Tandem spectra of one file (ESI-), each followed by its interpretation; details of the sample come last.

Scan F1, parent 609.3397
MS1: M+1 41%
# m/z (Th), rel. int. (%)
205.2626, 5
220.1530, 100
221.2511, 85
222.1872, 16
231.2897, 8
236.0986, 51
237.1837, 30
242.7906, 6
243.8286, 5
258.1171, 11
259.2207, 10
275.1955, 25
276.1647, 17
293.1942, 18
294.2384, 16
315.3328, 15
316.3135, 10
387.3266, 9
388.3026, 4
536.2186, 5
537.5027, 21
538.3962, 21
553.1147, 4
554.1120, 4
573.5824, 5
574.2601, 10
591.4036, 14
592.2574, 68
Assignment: Best ion formula, uncertain: C34H50NaO8-. This ion alone may not settle the call. Much of the strong signal is not assigned to this ion. Observed at 74.0 min. Collision energy 35.

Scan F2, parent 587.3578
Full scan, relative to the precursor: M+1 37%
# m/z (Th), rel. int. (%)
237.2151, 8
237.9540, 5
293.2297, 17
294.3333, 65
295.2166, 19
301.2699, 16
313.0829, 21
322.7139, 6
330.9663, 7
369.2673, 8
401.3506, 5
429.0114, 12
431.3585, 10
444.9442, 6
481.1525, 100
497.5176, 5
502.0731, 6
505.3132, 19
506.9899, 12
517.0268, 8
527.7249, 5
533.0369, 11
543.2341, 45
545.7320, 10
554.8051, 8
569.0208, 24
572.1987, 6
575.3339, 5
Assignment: Best ion formula, uncertain: C34H51O8-. This scan alone may not settle the call. Much of the strong signal is not assigned to this ion. Observed at 74.0 min. Collision energy 35.

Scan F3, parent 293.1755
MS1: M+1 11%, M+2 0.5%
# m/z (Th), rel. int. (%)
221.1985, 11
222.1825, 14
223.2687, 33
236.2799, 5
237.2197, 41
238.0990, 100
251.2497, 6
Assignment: Best ion formula, uncertain: C17H25O4-. Much of the strong signal is not assigned to this ion. Observed at 74.0 min. Collision energy 35.

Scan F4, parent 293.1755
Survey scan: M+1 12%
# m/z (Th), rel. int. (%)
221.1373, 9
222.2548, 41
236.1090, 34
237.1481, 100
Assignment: The ion is C17H25O4-. Observed at 74.1 min. Collision energy 35.

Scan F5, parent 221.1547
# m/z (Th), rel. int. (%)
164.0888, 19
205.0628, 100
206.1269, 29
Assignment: Best ion formula, uncertain: C14H21O2-. Much of the strong signal is not assigned to this ion. The spectrum may be mixed. Observed at 74.1 min. Collision energy 35.

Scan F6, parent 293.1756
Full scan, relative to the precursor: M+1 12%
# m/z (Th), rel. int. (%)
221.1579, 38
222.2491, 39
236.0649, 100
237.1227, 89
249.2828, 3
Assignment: Best ion formula, uncertain: C17H25O4-. This scan alone may not settle the call. Much of the strong signal is not assigned to this ion. Observed at 74.1 min. Collision energy 35.

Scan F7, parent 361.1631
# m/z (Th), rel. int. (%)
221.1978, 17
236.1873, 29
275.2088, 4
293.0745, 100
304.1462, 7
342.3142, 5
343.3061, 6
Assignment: Best ion formula, uncertain: C18H26NaO6-. This ion alone may not settle the call. Much of the strong signal is not assigned to this ion. Observed at 74.1 min. Collision energy 35.

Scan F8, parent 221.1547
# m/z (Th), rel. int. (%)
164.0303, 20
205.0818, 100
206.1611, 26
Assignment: Ion C14H21O2-, likely [M-H]- of C14H22O2; structure open. Much of the strong signal is not assigned to this ion. The spectrum may be mixed. Observed at 74.1 min. Collision energy 35.

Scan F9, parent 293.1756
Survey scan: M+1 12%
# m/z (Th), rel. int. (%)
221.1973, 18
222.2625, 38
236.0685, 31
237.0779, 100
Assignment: Best ion formula, uncertain: C17H25O4-. This scan alone may not settle the call. Much of the strong signal is not assigned to this ion. Observed at 74.1 min. Collision energy 35.

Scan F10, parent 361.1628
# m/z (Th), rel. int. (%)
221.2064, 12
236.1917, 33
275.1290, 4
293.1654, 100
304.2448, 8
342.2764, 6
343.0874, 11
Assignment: Best ion formula, uncertain: C16H21N6O4-. Much of the strong signal is not assigned to this ion. Observed at 74.2 min. Collision energy 35.

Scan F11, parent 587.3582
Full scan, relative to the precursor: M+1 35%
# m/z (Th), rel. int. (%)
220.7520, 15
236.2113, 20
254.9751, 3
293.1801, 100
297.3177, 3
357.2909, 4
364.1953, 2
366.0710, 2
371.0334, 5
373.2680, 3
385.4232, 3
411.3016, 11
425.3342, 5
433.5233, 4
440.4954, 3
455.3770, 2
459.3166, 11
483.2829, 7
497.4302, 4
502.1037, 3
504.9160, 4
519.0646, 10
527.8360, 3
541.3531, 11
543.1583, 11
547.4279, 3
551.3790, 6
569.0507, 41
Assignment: Best ion formula, uncertain: C34H51O8-. This scan alone may not settle the call. Much of the strong signal is not assigned to this ion. Observed at 74.3 min. Collision energy 35.

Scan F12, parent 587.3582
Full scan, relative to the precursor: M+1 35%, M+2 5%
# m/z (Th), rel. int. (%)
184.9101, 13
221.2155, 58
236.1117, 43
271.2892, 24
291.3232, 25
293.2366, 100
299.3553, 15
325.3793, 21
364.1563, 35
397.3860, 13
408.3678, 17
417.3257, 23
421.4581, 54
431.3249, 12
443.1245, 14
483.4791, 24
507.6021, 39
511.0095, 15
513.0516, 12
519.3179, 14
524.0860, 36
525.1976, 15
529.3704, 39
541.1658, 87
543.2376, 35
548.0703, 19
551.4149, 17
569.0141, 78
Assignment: Best ion formula, uncertain: C34H51O8-. This scan alone may not settle the call. Much of the strong signal is not assigned to this ion. Observed at 74.3 min. Collision energy 35.

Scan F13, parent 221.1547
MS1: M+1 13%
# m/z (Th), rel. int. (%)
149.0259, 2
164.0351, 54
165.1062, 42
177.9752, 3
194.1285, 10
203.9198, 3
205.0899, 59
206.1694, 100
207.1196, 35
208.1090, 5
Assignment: Best ion formula, uncertain: C14H21O2-. This scan alone may not settle the call. Much of the strong signal is not assigned to this ion. Observed at 74.3 min. Collision energy 35.

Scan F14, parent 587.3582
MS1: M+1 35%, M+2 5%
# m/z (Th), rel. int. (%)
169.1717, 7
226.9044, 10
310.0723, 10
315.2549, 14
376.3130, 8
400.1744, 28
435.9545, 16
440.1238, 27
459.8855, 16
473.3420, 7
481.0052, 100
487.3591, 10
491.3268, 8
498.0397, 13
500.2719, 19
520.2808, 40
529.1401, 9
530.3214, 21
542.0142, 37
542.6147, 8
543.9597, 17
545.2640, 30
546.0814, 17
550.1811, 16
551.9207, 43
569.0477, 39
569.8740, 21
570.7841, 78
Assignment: Best ion formula, uncertain: C34H51O8-. Much of the strong signal is not assigned to this ion. Observed at 74.3 min. Collision energy 35.

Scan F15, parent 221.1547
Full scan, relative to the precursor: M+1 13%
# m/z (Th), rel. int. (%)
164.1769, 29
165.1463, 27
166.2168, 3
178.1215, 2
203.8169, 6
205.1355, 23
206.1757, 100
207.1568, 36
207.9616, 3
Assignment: Best ion formula, uncertain: C14H21O2-. Much of the strong signal is not assigned to this ion. Observed at 74.4 min. Collision energy 35.

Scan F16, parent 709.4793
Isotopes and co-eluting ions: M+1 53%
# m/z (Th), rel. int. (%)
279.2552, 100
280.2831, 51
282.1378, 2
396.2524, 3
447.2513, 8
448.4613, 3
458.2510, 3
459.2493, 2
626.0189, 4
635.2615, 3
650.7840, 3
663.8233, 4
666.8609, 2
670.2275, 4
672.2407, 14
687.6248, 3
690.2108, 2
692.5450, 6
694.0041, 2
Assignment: Best ion formula, uncertain: C40H70O8P-. This scan alone may not settle the call. Much of the strong signal is not assigned to this ion. Observed at 74.4 min. Collision energy 35.

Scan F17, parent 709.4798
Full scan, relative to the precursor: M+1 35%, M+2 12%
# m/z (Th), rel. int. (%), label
279.2322, 100, C18H31O2-
280.2930, 47, 
447.0988, 8, 
448.4562, 2, 
458.3053, 6, 
459.3371, 3, 
569.5541, 2, 
638.4392, 3, 
641.7433, 2, 
664.5257, 11, 
672.3936, 2, 
673.8915, 3, 
676.5012, 4, 
691.8328, 6, 
Assignment: Likely CCCCCC=CCC=CCCCCCCCC(=O)OCC(COP(=O)(O)OC)OC(=O)CCCCCCCC=CCC=CCCCCC or a close isomer (C40H71O8P, [M-H]-). Observed at 74.5 min. Collision energy 35.
Ranked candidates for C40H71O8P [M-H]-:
CCCCC=CCC=CCCCCCCCC(=O)OCC(COP(=O)(O)OCC)OC(=O)CCCCCCCC=CCC=CCCCCC (0.14)
CCCCCC=CCC=CCCCCCCCC(=O)OCC(COP(=O)(O)OC)OC(=O)CCCCCCCC=CCC=CCCCCC (0.06)
CCCC=CCC=CCCCCCCCC(=O)OCC(COP(=O)(O)OCCC)OC(=O)CCCCCCCC=CCC=CCCCCC (0.05)
other (0.75)

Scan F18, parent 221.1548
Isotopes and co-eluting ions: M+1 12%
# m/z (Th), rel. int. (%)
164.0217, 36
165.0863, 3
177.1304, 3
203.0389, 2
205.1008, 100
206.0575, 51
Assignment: Best ion formula, uncertain: C14H21O2-. This scan alone may not settle the call. Much of the strong signal is not assigned to this ion. Observed at 74.5 min. Collision energy 35.

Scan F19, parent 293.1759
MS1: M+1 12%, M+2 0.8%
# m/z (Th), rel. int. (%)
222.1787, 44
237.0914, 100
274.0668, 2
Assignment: The ion is C17H25O4-. This scan alone may not settle the call. Much of the strong signal is not assigned to this ion. Observed at 74.5 min. Collision energy 35.

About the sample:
Instrument: LTQ-FT (Thermo Fisher Scientific)
This injection: blank or medium control
Dataset: LC-MS analysis of parsley
